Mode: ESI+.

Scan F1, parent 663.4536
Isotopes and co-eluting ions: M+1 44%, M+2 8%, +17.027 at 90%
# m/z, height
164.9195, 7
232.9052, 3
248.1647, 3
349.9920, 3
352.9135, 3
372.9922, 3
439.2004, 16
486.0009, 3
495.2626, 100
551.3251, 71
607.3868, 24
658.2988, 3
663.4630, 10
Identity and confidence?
[M+H]+ of C42H63O4P; probably Tris(2,4-di-tert-butylphenyl)phosphate, CC(C)(C)c1ccc(OP(=O)(Oc2ccc(C(C)(C)C)cc2C(C)(C)C)Oc2ccc(C(C)(C)C)cc2C(C)(C)C)c(C(C)(C)C)c1 or a near isomer. Likely class: Organic phosphoric acids and derivatives. Estimated probability 0.74. Elutes at 451 s. Energy setting: 27.
Possible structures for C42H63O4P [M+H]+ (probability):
Tris(2,4-di-tert-butylphenyl)phosphate, CC(C)(C)c1ccc(OP(=O)(Oc2ccc(C(C)(C)C)cc2C(C)(C)C)Oc2ccc(C(C)(C)C)cc2C(C)(C)C)c(C(C)(C)C)c1 (0.39)
tris(3,5-ditert-butylphenyl) phosphate, CC(C)(C)c1cc(OP(=O)(Oc2cc(C(C)(C)C)cc(C(C)(C)C)c2)Oc2cc(C(C)(C)C)cc(C(C)(C)C)c2)cc(C(C)(C)C)c1 (0.04)
other (0.57)
Peak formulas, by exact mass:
m/z 607.3868 C38H56O4P+ (C4H8 lost)
m/z 551.3251 C34H48O4P+ (C8H16 lost)
m/z 495.2626 C30H40O4P+ (C12H24 lost)
m/z 439.2004 C26H32O4P+

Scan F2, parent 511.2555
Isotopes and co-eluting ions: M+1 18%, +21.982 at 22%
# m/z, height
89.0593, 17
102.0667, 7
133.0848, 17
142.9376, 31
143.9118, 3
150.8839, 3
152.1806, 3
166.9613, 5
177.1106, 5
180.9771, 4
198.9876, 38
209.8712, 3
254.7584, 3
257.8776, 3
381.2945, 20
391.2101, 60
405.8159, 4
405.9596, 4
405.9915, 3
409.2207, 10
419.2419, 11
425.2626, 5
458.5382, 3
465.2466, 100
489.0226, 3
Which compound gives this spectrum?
Tentative composition C27H35N4O6+. The call may need more than this one scan. Estimated probability 0.54. Elutes at 444 s. Energy setting: 27.
Peak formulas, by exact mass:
m/z 465.2466 C26H33N4O4+ (CH2O2 lost)
m/z 409.2207 C23H29N4O3+ (C4H6O3 lost)

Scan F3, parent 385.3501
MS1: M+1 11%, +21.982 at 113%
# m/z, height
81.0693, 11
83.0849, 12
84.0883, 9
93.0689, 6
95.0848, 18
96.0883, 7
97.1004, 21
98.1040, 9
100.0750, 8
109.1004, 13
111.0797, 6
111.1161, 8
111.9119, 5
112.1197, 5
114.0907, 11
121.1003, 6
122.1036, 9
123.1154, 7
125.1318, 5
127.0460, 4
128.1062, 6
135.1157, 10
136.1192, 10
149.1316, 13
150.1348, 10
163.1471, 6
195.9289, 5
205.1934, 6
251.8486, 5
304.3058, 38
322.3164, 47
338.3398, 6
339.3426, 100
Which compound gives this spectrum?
The ion is C23H46NO3+. What was isolated is the M+1 isotope of that ion. Elutes at 446 s. Energy setting: 27.

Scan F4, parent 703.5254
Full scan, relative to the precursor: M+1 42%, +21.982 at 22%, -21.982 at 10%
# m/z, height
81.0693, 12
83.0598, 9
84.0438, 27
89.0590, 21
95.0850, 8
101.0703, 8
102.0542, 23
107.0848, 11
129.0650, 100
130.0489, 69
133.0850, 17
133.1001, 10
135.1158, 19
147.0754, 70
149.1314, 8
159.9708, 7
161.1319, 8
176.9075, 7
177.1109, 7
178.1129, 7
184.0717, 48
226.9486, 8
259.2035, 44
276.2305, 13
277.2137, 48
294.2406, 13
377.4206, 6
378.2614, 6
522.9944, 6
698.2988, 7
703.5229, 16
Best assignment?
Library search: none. Formula: undetermined. Fragments with one fitting formula: 161.1319 C12H17+, 149.1314 C11H17+, 147.0754 C5H11N2O3+, 135.1158 C10H15+, 133.1001 C10H13+, 133.0850 C6H13O3+, 130.0489 C5H8NO3+, 129.0650 C5H9N2O2+, 107.0848 C8H11+, 102.0542 C4H8NO2+, 101.0703 C4H9N2O+, 95.0850 C7H11+, 89.0590 C4H9O2+, 84.0438 C4H6NO+, 83.0598 C4H7N2+, 81.0693 C6H9+. Elutes at 450 s. Energy setting: 27.

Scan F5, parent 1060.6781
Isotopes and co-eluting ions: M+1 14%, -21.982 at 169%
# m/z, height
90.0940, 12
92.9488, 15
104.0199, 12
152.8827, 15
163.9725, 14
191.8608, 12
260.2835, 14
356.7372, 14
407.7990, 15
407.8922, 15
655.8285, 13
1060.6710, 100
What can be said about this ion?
Tentative composition C53H93N7NaO13+. What was isolated is the M+2 isotope of that ion. Elutes at 446 s. Energy setting: 27.

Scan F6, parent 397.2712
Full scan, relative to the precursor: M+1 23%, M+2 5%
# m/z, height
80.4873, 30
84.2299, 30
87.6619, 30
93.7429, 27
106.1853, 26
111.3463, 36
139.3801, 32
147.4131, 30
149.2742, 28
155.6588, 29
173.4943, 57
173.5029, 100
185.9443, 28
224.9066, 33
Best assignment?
The ion is C21H42KO4+. Another ion of the same compound would help confirm this. Much of the strong signal is not assigned to this ion. Elutes at 441 s. Energy setting: 27.

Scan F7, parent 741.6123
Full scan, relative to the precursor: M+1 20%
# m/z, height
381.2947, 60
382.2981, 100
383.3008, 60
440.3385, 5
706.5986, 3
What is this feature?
Tentative composition C42H84NaO8+. What was isolated is the M+2 isotope of that ion. Elutes at 442 s. Energy setting: 27.

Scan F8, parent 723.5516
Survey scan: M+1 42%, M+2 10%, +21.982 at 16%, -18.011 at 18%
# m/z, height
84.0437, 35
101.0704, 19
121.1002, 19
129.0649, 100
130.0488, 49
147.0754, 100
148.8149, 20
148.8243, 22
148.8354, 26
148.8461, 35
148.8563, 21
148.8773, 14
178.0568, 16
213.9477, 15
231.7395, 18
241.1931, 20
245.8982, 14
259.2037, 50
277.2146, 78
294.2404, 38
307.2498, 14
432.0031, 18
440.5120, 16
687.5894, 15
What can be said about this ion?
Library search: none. Tentative formulas, best first: C41H75N2O8+ 0.41. Fragments with one fitting formula: 147.0754 C5H11N2O3+, 130.0488 C5H8NO3+, 129.0649 C5H9N2O2+, 121.1002 C9H13+, 101.0704 C4H9N2O+, 84.0437 C4H6NO+. Elutes at 442 s. Energy setting: 27.

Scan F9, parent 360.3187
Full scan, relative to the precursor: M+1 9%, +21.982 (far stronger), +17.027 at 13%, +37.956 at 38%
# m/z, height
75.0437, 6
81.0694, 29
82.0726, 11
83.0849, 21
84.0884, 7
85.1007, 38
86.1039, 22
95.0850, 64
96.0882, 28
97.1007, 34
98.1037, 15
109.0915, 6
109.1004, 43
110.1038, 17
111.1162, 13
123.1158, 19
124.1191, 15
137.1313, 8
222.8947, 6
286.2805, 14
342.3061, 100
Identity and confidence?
The ion is C21H43O4+. Likely class: Glycerolipids. What was isolated is the M+1 isotope of that ion. Estimated probability 0.98. Elutes at 442 s. Energy setting: 27.

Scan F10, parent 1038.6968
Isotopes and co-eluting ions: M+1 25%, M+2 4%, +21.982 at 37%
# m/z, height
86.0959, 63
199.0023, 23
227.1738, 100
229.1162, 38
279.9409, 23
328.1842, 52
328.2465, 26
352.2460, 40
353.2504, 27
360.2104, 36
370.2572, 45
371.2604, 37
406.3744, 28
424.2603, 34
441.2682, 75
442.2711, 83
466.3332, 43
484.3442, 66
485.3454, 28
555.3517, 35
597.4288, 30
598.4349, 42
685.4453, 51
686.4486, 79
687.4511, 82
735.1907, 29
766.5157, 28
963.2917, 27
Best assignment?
[M+H]+ of C53H93N7O13; a weak lead is [Ile7]-surfactin, CCC(C)C1NC(=O)C(CC(C)C)NC(=O)C(CC(=O)O)NC(=O)C(C(C)C)NC(=O)C(CC(C)C)NC(=O)C(CC(C)C)NC(=O)C(CCC(=O)O)NC(=O)CC(CCCCCCCCCC(C)C)OC1=O or something close to it. What was isolated is the M+2 isotope of that ion. Estimated probability 0.52. Elutes at 440 s. Energy setting: 27.

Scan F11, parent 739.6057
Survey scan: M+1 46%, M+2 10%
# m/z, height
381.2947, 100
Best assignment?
Tentative composition C42H84NaO8+. A better scan would help confirm this. Estimated probability 0.79. Elutes at 449 s. Energy setting: 27.
Peak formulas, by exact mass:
m/z 381.2947 C21H42NaO4+

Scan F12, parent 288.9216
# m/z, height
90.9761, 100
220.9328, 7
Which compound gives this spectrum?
Reads as inorganic or metal-containing ion. Estimated probability 0.65. Elutes at 451 s. Energy setting: 27.

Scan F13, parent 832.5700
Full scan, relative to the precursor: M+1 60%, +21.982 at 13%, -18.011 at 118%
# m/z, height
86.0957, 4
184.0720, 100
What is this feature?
Tentative composition C44H83NO11P+. Likely class: Glycerophospholipids. Estimated probability 0.72. Elutes at 451 s. Energy setting: 27.
Possible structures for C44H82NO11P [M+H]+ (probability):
p-isopgf2-pc, CCCCCCCCCCCCCCCC(=O)OCC(COP(=O)([O-])OCC[N+](C)(C)C)OC(=O)CCCC=CCC1C(O)CC(O)C1C=CC(O)CCCCC (0.08)
CCCCCCCCCCCCCCCC(=O)OC(COC(=O)CCCCCCC1C(O)CC(=O)C1C=CC(O)CCCCC)COP(=O)([O-])OCC[N+](C)(C)C (0.03)
other (0.89)
Peak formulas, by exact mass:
m/z 184.0720 C5H15NO4P+

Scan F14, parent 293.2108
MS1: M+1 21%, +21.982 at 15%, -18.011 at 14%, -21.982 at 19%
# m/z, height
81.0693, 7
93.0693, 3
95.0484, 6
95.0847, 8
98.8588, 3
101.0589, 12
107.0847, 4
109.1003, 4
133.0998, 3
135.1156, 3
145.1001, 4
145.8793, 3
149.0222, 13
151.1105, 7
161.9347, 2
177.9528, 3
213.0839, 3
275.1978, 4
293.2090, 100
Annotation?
The ion is C18H29O3+. Estimated probability 0.99. Elutes at 448 s. Energy setting: 27.
Peak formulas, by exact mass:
m/z 293.2090 C18H29O3+ (precursor)
m/z 275.1978 C18H27O2+ (H2O lost)
m/z 151.1105 C10H15O+ (C8H14O2 lost)
m/z 145.1001 C11H13+ (C7H16O3 lost)
m/z 135.1156 C10H15+ (C8H14O3 lost)
m/z 133.0998 C10H13+ (C8H16O3 lost)
m/z 109.1003 C8H13+ (C10H16O3 lost)
m/z 107.0847 C8H11+ (C10H18O3 lost)
m/z 101.0589 C5H9O2+ (C13H20O lost)
m/z 95.0847 C7H11+ (C11H18O3 lost)
m/z 95.0484 C6H7O+ (C12H22O2 lost)
m/z 93.0693 C7H9+
m/z 81.0693 C6H9+

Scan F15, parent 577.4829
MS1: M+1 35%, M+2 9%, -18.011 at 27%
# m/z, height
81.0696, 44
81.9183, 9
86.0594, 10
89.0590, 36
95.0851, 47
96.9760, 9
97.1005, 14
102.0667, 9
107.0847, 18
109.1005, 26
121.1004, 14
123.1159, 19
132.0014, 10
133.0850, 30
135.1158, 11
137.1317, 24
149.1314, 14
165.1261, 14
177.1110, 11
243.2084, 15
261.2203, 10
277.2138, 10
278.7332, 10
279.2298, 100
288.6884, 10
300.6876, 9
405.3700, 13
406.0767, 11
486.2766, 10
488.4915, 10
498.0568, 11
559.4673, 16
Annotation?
Tentative composition C36H65O5+. Elutes at 444 s. Energy setting: 27.
Peak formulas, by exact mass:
m/z 559.4673 C36H63O4+ (H2O lost)
m/z 405.3700 C27H49O2+ (C9H16O3 lost)
m/z 279.2298 C18H31O2+
m/z 277.2138 C18H29O2+
m/z 261.2203 C18H29O+
m/z 243.2084 C18H27+
m/z 165.1261 C11H17O+
m/z 149.1314 C11H17+
m/z 137.1317 C10H17+
m/z 135.1158 C10H15+
m/z 123.1159 C9H15+
m/z 121.1004 C9H13+
m/z 109.1005 C8H13+
m/z 107.0847 C8H11+
m/z 97.1005 C7H13+
m/z 95.0851 C7H11+
m/z 81.0696 C6H9+

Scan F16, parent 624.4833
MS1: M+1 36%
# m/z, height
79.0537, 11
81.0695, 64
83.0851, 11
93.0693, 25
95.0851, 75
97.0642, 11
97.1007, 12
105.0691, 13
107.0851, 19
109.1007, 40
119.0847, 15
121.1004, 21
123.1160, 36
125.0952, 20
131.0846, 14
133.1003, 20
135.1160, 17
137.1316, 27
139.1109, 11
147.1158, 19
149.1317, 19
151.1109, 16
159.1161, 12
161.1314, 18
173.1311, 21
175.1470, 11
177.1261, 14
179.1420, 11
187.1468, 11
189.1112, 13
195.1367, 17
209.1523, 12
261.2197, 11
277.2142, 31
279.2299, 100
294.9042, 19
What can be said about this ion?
Tentative composition C36H66NO7+. Estimated probability 0.69. Elutes at 440 s. Energy setting: 27.
Possible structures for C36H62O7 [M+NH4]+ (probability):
CCCCCC1OC1CC=CCCCCCCCC(=O)OOOC(=O)CCCCCCCC=CCC1OC1CCCCC (in silico) (0.12)
other (0.88)
Peak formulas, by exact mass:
m/z 279.2299 C18H31O2+
m/z 277.2142 C18H29O2+
m/z 261.2197 C18H29O+
m/z 209.1523 C13H21O2+
m/z 195.1367 C12H19O2+
m/z 189.1112 C9H17O4+
m/z 187.1468 C14H19+
m/z 179.1420 C12H19O+
m/z 177.1261 C12H17O+
m/z 175.1470 C13H19+
m/z 173.1311 C13H17+
m/z 161.1314 C12H17+
m/z 159.1161 C12H15+
m/z 151.1109 C10H15O+
m/z 149.1317 C11H17+
m/z 147.1158 C11H15+
m/z 139.1109 C9H15O+
m/z 137.1316 C10H17+
m/z 135.1160 C10H15+
m/z 133.1003 C10H13+
m/z 131.0846 C10H11+
m/z 125.0952 C8H13O+
m/z 123.1160 C9H15+
m/z 121.1004 C9H13+
m/z 119.0847 C9H11+
m/z 109.1007 C8H13+
m/z 107.0851 C8H11+
m/z 105.0691 C8H9+
m/z 97.1007 C7H13+
m/z 97.0642 C6H9O+
m/z 95.0851 C7H11+
m/z 93.0693 C7H9+
m/z 83.0851 C6H11+
m/z 81.0695 C6H9+
m/z 79.0537 C6H7+

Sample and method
Organism: Helicoverpa armigera
Acquired on: Thermo Fusion Tribrid Orbitrap
This injection: time: late response (48 h); material: whole larvae; medium: artificial diet; method: positive mode; treatment: artificial diet (control); sample source: Late
Study: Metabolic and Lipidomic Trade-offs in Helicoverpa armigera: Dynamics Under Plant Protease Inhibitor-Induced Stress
